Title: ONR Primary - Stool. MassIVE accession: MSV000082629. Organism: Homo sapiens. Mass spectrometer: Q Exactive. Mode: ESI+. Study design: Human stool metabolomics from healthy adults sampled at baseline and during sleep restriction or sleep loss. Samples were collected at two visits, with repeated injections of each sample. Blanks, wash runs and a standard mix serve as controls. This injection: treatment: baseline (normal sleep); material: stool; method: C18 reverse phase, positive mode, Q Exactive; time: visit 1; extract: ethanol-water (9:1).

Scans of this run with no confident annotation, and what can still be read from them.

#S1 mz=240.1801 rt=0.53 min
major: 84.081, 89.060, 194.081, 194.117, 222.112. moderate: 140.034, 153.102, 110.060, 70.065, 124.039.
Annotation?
Fragments with one fitting formula: 153.102 C8H13N2O+, 70.065 C4H8N+. Formula: undetermined. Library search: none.

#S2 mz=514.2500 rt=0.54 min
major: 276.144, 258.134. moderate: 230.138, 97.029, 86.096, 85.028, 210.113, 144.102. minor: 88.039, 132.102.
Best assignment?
Fragments with one fitting formula: 144.102 C7H14NO2+, 132.102 C6H14NO2+, 97.029 C5H5O2+, 88.039 C3H6NO2+, 86.096 C5H12N+, 85.028 C4H5O2+. Tentative formulas, best first: C21H40NO13+, score 0.10. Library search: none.

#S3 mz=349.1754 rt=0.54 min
major: 105.070 [C8H9+], 349.176 [precursor]. moderate: 295.165 [C15H23N2O4+ (C3H2O lost)]. minor: 289.154 [C16H21N2O3+ (C2H4O2 lost)], 150.091 [C9H12NO+], 84.081 [C5H10N+], 186.112 [C9H16NO3+], 72.081 [C4H10N+], 106.073, 70.065 [C4H8N+].
What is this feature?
Best ion formula, uncertain: C18H25N2O5+. This spectrum alone may not be enough to confirm it. (p = 0.62)
